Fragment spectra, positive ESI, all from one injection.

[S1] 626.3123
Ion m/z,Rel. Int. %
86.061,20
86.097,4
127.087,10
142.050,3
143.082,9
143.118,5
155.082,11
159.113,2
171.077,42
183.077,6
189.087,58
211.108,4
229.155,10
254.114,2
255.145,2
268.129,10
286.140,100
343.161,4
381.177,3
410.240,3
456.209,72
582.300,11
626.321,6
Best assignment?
C27H44N7O10+; most likely C27H43N7O10 as [M+H]+. No structure assigned. Confidence 0.86. Retention time: 1.6 min.
Fragment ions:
- 86.061 C4H8NO+
- 86.097 C5H12N+
- 127.087 C6H11N2O+
- 143.082 C6H11N2O2+
- 143.118 C7H15N2O+
- 155.082 C7H11N2O2+
- 171.077 C7H11N2O3+
- 183.077 C8H11N2O3+
- 189.087 C7H13N2O4+
- 229.155 C11H21N2O3+
- 268.129 C12H18N3O4+
- 286.140 C12H20N3O5+
- 456.209 C19H30N5O8+
- 582.300 C26H42N6O9+•
- 626.321 C27H44N7O10+ (precursor)

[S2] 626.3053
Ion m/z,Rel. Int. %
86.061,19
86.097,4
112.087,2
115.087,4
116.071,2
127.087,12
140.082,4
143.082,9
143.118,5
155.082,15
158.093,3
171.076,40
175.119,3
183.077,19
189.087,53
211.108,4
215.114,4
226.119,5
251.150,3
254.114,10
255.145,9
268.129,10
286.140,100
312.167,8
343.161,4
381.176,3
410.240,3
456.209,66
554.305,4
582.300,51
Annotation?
Fragments with one fitting formula: 171.076 C7H11N2O3+, 143.118 C7H15N2O+, 143.082 C6H11N2O2+, 127.087 C6H11N2O+, 86.061 C4H8NO+. Retention time: 1.5 min.

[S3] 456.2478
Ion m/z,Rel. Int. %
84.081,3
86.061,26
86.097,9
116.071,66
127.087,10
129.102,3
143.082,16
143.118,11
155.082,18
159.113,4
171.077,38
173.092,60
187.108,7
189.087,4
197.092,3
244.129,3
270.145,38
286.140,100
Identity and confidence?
C20H34N5O7+; most likely C20H33N5O7 as [M+H]+. No structure assigned. Class: Carboxylic acids and derivatives. This scan alone may not settle the call. Confidence 0.84. Retention time: 1.5 min.
Fragment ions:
- 86.061 C4H8NO+
- 86.097 C5H12N+
- 116.071 C5H10NO2+
- 127.087 C6H11N2O+
- 143.082 C6H11N2O2+
- 143.118 C7H15N2O+
- 155.082 C7H11N2O2+
- 171.077 C7H11N2O3+
- 173.092 C7H13N2O3+
- 187.108 C8H15N2O3+
- 189.087 C7H13N2O4+
- 270.145 C12H20N3O4+
- 286.140 C12H20N3O5+

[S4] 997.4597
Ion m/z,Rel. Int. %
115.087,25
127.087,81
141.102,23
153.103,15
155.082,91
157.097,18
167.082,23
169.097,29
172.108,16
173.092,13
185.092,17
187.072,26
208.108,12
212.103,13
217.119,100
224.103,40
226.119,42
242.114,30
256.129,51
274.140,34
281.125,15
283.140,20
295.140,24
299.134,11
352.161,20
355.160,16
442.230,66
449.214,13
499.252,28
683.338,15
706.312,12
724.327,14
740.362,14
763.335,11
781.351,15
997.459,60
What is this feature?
Fragments with one fitting formula: 173.092 C7H13N2O3+, 172.108 C7H14N3O2+, 157.097 C7H13N2O2+, 155.082 C7H11N2O2+, 153.103 C8H13N2O+, 141.102 C7H13N2O+, 127.087 C6H11N2O+, 115.087 C5H11N2O+. Retention time: 1.6 min.

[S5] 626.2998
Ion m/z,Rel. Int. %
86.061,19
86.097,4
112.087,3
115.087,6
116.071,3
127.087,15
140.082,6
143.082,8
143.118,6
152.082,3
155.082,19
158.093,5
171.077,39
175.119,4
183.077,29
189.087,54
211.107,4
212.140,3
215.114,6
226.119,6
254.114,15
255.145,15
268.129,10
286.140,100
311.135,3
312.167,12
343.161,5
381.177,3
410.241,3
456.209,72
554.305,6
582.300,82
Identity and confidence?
Fragments with one fitting formula: 171.077 C7H11N2O3+, 155.082 C7H11N2O2+, 143.118 C7H15N2O+, 143.082 C6H11N2O2+, 140.082 C6H10N3O+, 127.087 C6H11N2O+, 115.087 C5H11N2O+, 86.061 C4H8NO+. Tentative formulas, best first: C23H44N7O13+ 0.10. Retention time: 1.5 min.

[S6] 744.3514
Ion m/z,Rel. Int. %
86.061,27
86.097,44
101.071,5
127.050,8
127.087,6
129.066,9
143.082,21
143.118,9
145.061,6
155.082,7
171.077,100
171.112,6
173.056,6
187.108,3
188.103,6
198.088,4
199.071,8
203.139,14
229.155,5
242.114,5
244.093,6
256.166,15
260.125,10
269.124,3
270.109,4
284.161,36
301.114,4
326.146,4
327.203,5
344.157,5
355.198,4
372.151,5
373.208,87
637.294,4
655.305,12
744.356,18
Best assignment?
Ion formula probably C30H50N9O13+. Confidence 0.58. Retention time: 1.6 min.
Fragment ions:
- 86.061 C4H8NO+
- 86.097 C5H12N+
- 101.071 C4H9N2O+
- 127.050 C5H7N2O2+
- 127.087 C6H11N2O+
- 129.066 C5H9N2O2+
- 143.082 C6H11N2O2+
- 143.118 C7H15N2O+
- 145.061 C5H9N2O3+
- 155.082 C7H11N2O2+
- 171.077 C7H11N2O3+
- 171.112 C8H15N2O2+
- 173.056 C6H9N2O4+
- 188.103 C7H14N3O3+
- 199.071 C8H11N2O4+
- 203.139 C9H19N2O3+
- 229.155 C11H21N2O3+
- 242.114 C10H16N3O4+
- 256.166 C12H22N3O3+
- 270.109 C11H16N3O5+
- 284.161 C13H22N3O4+
- 655.305 C27H43N8O11+
- 744.356 C30H50N9O13+ (precursor)

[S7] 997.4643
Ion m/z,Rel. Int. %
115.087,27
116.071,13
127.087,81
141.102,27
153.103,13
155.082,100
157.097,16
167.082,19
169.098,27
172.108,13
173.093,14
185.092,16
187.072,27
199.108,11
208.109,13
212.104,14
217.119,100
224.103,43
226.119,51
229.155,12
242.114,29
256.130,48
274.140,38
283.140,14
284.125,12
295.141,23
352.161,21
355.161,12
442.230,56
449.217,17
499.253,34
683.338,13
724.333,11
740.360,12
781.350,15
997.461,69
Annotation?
Fragments with one fitting formula: 172.108 C7H14N3O2+, 169.098 C8H13N2O2+, 167.082 C8H11N2O2+, 157.097 C7H13N2O2+, 155.082 C7H11N2O2+, 153.103 C8H13N2O+, 141.102 C7H13N2O+, 127.087 C6H11N2O+, 116.071 C5H10NO2+, 115.087 C5H11N2O+. Retention time: 1.6 min.

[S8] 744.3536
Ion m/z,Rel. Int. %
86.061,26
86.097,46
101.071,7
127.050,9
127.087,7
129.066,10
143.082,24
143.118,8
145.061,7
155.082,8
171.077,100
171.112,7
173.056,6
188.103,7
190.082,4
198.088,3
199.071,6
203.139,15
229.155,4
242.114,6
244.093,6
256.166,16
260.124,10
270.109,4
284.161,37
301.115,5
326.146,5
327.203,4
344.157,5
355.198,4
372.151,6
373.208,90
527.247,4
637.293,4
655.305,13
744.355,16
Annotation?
Ion formula probably C30H50N9O13+. Confidence 0.58. Retention time: 1.6 min.
Fragment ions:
- 86.061 C4H8NO+
- 86.097 C5H12N+
- 101.071 C4H9N2O+
- 127.050 C5H7N2O2+
- 127.087 C6H11N2O+
- 129.066 C5H9N2O2+
- 143.082 C6H11N2O2+
- 143.118 C7H15N2O+
- 145.061 C5H9N2O3+
- 155.082 C7H11N2O2+
- 171.077 C7H11N2O3+
- 171.112 C8H15N2O2+
- 173.056 C6H9N2O4+
- 188.103 C7H14N3O3+
- 199.071 C8H11N2O4+
- 203.139 C9H19N2O3+
- 229.155 C11H21N2O3+
- 242.114 C10H16N3O4+
- 244.093 C9H14N3O5+
- 256.166 C12H22N3O3+
- 260.124 C10H18N3O5+
- 270.109 C11H16N3O5+
- 284.161 C13H22N3O4+
- 637.293 C27H41N8O10+
- 655.305 C27H43N8O11+
- 744.355 C30H50N9O13+ (precursor)

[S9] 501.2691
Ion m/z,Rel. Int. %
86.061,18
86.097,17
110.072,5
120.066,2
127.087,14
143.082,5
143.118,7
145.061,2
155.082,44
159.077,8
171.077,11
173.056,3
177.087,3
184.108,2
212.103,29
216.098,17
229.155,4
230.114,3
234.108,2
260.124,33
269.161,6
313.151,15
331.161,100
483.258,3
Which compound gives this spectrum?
C21H37N6O8+; most likely C21H36N6O8 as [M+H]+. No structure assigned. Class: Polypeptides. Confidence 0.88. Retention time: 1.5 min.
Fragment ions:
- 86.061 C4H8NO+
- 86.097 C5H12N+
- 110.072 C5H8N3+
- 127.087 C6H11N2O+
- 143.082 C6H11N2O2+
- 143.118 C7H15N2O+
- 155.082 C7H11N2O2+
- 159.077 C6H11N2O3+
- 171.077 C7H11N2O3+
- 212.103 C9H14N3O3+
- 216.098 C8H14N3O4+
- 260.124 C10H18N3O5+
- 313.151 C13H21N4O5+
- 331.161 C13H23N4O6+

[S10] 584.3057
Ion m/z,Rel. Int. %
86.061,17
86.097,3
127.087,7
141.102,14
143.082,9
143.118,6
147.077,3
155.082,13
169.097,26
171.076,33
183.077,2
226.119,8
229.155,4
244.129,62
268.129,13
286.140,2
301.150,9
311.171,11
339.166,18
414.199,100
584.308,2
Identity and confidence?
Ion formula probably C25H42N7O9+. Confidence 0.64. Retention time: 1.6 min.
Fragment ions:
- 86.061 C4H8NO+
- 127.087 C6H11N2O+
- 141.102 C7H13N2O+
- 143.082 C6H11N2O2+
- 143.118 C7H15N2O+
- 155.082 C7H11N2O2+
- 169.097 C8H13N2O2+
- 171.076 C7H11N2O3+
- 226.119 C10H16N3O3+
- 244.129 C10H18N3O4+
- 268.129 C12H18N3O4+
- 414.199 C17H28N5O7+
- 584.308 C25H42N7O9+ (precursor)

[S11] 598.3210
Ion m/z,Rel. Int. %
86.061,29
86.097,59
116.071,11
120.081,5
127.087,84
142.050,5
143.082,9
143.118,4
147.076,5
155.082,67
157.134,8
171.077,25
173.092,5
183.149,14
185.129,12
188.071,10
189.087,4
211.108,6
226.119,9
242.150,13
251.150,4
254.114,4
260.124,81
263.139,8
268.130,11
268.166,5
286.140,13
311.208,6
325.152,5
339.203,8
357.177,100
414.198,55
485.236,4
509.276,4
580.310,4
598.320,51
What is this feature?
C26H44N7O9+; most likely C26H43N7O9 as [M+H]+. No structure assigned. Class: Polypeptides. Confidence 0.84. Retention time: 1.5 min.
Fragment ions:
- 86.061 C4H8NO+
- 86.097 C5H12N+
- 116.071 C5H10NO2+
- 120.081 C8H10N+
- 127.087 C6H11N2O+
- 142.050 C6H8NO3+
- 143.082 C6H11N2O2+
- 147.076 C5H11N2O3+
- 155.082 C7H11N2O2+
- 157.134 C8H17N2O+
- 171.077 C7H11N2O3+
- 173.092 C7H13N2O3+
- 183.149 C10H19N2O+
- 185.129 C9H17N2O2+
- 188.071 C11H10NO2+
- 189.087 C7H13N2O4+
- 211.108 C10H15N2O3+
- 226.119 C10H16N3O3+
- 242.150 C11H20N3O3+
- 254.114 C11H16N3O4+
- 260.124 C10H18N3O5+
- 263.139 C14H19N2O3+
- 268.166 C13H22N3O3+
- 286.140 C12H20N3O5+
- 325.152 C14H21N4O5+
- 357.177 C15H25N4O6+
- 414.198 C17H28N5O7+
- 485.236 C20H33N6O8+
- 580.310 C26H42N7O8+
- 598.320 C26H44N7O9+ (precursor)

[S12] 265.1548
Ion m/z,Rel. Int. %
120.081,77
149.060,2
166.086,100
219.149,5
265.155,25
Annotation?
Tentatively 2-(5-aminopentanoylamino)-3-phenylpropanoic acid, NCCCCC(=O)NC(Cc1ccccc1)C(=O)O or a related isomer (C14H20N2O3, [M+H]+). Class: Carboxylic acids and derivatives. Confidence 0.51. Retention time: 1.7 min.
Chance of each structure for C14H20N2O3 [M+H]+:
- 0.17 2-(5-aminopentanoylamino)-3-phenylpropanoic acid, NCCCCC(=O)NC(Cc1ccccc1)C(=O)O
- 0.11 2-(4-aminopentanoylamino)-3-phenylpropanoic acid, CC(N)CCC(=O)NC(Cc1ccccc1)C(=O)O
- 0.04 2-[(4-amino-2-methylbutanoyl)amino]-3-phenylpropanoic acid, CC(CCN)C(=O)NC(Cc1ccccc1)C(=O)O
- 0.68 not listed
Fragment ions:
- 120.081 C8H10N+
- 166.086 C9H12NO2+
- 219.149 C13H19N2O+
- 265.155 C14H21N2O3+ (precursor)

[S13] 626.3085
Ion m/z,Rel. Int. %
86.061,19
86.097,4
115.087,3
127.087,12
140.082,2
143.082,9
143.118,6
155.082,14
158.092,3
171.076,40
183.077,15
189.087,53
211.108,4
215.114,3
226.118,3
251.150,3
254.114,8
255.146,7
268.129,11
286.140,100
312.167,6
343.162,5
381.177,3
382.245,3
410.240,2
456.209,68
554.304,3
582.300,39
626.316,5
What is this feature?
Fragments with one fitting formula: 171.076 C7H11N2O3+, 155.082 C7H11N2O2+, 143.118 C7H15N2O+, 143.082 C6H11N2O2+, 127.087 C6H11N2O+, 86.061 C4H8NO+. Retention time: 1.5 min.

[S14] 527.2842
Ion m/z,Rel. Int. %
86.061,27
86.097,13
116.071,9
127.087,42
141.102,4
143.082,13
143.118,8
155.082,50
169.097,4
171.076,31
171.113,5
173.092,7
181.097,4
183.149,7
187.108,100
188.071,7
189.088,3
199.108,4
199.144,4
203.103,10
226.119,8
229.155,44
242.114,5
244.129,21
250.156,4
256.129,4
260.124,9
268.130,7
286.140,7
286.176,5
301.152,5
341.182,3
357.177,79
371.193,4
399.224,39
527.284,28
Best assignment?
C23H39N6O8+; most likely C23H38N6O8 as [M+H]+. No structure assigned. This scan alone may not settle the call. Confidence 0.86. Retention time: 1.5 min.
Chance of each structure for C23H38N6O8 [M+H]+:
- 0.07 CC(C)CC(NC(=O)CN)C(=O)NC(C)C(=O)NCC(=O)N1CCCC1C(=O)N1C(O)CCC1C(=O)O
- 0.04 CC(C)CC(NC(=O)CN)C(=O)NC(C)C(=O)NCC(=O)N1CCCC1C(=O)N1CC(O)CC1C(=O)O (in silico)
- 0.89 not listed
Fragment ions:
- 86.061 C4H8NO+
- 86.097 C5H12N+
- 116.071 C5H10NO2+
- 127.087 C6H11N2O+
- 143.082 C6H11N2O2+
- 143.118 C7H15N2O+
- 155.082 C7H11N2O2+
- 169.097 C8H13N2O2+
- 171.076 C7H11N2O3+
- 171.113 C8H15N2O2+
- 173.092 C7H13N2O3+
- 183.149 C10H19N2O+
- 187.108 C8H15N2O3+
- 188.071 C11H10NO2+
- 199.144 C10H19N2O2+
- 203.103 C8H15N2O4+
- 226.119 C10H16N3O3+
- 229.155 C11H21N2O3+
- 242.114 C10H16N3O4+
- 244.129 C10H18N3O4+
- 256.129 C11H18N3O4+
- 260.124 C10H18N3O5+
- 268.130 C12H18N3O4+
- 286.140 C12H20N3O5+
- 286.176 C13H24N3O4+
- 301.152 C12H21N4O5+
- 357.177 C15H25N4O6+
- 399.224 C18H31N4O6+
- 527.284 C23H39N6O8+ (precursor)

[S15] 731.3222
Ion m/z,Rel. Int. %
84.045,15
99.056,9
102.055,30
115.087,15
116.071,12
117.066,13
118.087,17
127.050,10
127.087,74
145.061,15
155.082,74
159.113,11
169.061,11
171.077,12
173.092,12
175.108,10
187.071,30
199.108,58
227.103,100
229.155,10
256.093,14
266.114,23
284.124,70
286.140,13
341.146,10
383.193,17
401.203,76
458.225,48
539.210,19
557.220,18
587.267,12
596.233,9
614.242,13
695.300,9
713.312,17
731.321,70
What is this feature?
C29H47N8O14+; most likely C29H46N8O14 as [M+H]+. No structure assigned. Confidence 0.84. Retention time: 1.6 min.
Chance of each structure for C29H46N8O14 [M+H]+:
- 0.17 CC(C)C(NC(=O)CNC(=O)C(CCC(=O)O)NC(=O)C1CCCN1C(=O)CNC(=O)C(CCC(=O)O)NC(=O)C(CO)NC(=O)CN)C(=O)O (in silico)
- 0.83 not listed
Fragment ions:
- 84.045 C4H6NO+
- 99.056 C4H7N2O+
- 102.055 C4H8NO2+
- 115.087 C5H11N2O+
- 116.071 C5H10NO2+
- 117.066 C4H9N2O2+
- 118.087 C5H12NO2+
- 127.050 C5H7N2O2+
- 127.087 C6H11N2O+
- 145.061 C5H9N2O3+
- 155.082 C7H11N2O2+
- 159.113 C7H15N2O2+
- 169.061 C7H9N2O3+
- 171.077 C7H11N2O3+
- 173.092 C7H13N2O3+
- 175.108 C7H15N2O3+
- 187.071 C7H11N2O4+
- 199.108 C9H15N2O3+
- 227.103 C10H15N2O4+
- 229.155 C11H21N2O3+
- 256.093 C10H14N3O5+
- 266.114 C12H16N3O4+
- 284.124 C12H18N3O5+
- 286.140 C12H20N3O5+
- 557.220 C22H33N6O11+
- 587.267 C24H39N6O11+
- 614.242 C24H36N7O12+
- 695.300 C29H43N8O12+
- 713.312 C29H45N8O13+
- 731.321 C29H47N8O14+ (precursor)

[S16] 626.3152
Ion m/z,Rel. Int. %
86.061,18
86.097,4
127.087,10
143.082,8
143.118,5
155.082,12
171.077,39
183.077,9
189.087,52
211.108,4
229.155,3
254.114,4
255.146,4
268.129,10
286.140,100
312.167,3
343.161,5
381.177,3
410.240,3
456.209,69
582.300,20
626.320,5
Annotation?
C27H44N7O10+; most likely C27H43N7O10 as [M+H]+. No structure assigned. Confidence 0.85. Retention time: 1.6 min.
Fragment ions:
- 86.061 C4H8NO+
- 127.087 C6H11N2O+
- 143.082 C6H11N2O2+
- 143.118 C7H15N2O+
- 155.082 C7H11N2O2+
- 171.077 C7H11N2O3+
- 183.077 C8H11N2O3+
- 189.087 C7H13N2O4+
- 268.129 C12H18N3O4+
- 286.140 C12H20N3O5+
- 456.209 C19H30N5O8+
- 582.300 C26H42N6O9+•
- 626.320 C27H44N7O10+ (precursor)

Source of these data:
MS platform: Q Exactive
Extract: PPL SPE, acidified to pH 2
Medium: iron-free medium
Run type: medium control
Method: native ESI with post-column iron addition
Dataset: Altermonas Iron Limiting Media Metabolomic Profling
